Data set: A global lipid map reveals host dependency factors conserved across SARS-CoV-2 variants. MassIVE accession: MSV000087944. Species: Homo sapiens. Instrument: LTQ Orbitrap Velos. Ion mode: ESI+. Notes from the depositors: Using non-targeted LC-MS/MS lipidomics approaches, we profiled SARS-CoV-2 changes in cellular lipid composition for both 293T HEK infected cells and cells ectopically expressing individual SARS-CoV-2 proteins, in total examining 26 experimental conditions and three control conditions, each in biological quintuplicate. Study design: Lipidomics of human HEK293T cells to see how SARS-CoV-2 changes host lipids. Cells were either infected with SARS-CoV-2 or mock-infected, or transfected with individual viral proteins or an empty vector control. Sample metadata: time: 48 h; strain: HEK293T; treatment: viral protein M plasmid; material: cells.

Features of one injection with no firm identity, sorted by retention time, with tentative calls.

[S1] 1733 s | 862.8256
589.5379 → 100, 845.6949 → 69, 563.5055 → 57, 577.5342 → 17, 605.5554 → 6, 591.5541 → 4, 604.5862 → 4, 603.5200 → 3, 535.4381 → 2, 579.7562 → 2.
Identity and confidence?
Ion formula probably C55H108NO5+.

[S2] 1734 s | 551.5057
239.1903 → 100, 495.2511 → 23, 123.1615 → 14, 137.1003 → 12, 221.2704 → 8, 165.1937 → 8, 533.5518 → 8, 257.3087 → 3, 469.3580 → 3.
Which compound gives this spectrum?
Composition C35H67O4+; not identified further. This scan alone may not settle the call.

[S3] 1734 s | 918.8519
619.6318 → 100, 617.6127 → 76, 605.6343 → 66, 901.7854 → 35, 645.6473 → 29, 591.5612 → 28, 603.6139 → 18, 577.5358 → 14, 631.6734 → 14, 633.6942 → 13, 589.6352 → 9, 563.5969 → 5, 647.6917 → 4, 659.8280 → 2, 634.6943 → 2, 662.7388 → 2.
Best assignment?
Composition C58H112NO6+; not identified further.

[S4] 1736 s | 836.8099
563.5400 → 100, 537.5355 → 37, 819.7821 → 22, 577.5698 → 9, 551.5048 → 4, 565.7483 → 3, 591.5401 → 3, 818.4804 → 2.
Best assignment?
Composition C53H106NO5+; not identified further.

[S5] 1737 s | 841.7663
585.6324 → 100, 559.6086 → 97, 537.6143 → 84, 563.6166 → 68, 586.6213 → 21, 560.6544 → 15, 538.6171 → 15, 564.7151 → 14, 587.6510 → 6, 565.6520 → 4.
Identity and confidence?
Ion formula probably C53H102NaO5+. Another ion of the same compound would help confirm this.

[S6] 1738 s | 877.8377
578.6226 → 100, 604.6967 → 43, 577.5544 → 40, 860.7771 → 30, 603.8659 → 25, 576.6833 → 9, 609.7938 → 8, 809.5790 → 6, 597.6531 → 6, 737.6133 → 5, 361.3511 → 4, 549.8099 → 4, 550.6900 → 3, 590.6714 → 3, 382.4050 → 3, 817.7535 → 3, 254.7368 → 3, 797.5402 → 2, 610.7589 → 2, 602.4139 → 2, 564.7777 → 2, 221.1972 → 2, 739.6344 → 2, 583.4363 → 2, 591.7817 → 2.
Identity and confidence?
Ion formula probably C55H109N2O5+. Another ion of the same compound would help confirm this.

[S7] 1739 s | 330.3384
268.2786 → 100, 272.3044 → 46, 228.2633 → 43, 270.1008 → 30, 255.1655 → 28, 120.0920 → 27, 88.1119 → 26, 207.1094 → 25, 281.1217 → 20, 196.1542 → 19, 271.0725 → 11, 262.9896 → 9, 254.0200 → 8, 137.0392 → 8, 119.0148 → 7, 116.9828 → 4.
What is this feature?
Composition C20H44NO2+; not identified further. Much of the strong signal is not assigned to this ion.

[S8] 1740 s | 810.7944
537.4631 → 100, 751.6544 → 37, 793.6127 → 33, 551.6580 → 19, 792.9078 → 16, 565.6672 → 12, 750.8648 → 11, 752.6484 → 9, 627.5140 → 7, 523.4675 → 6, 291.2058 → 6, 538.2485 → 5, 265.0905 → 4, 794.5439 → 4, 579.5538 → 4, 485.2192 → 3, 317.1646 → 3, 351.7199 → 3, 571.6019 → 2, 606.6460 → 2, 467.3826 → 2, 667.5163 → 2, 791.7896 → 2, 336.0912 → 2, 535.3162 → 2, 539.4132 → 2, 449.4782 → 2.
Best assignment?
Ion formula probably C51H104NO5+. Much of the strong signal is not assigned to this ion.
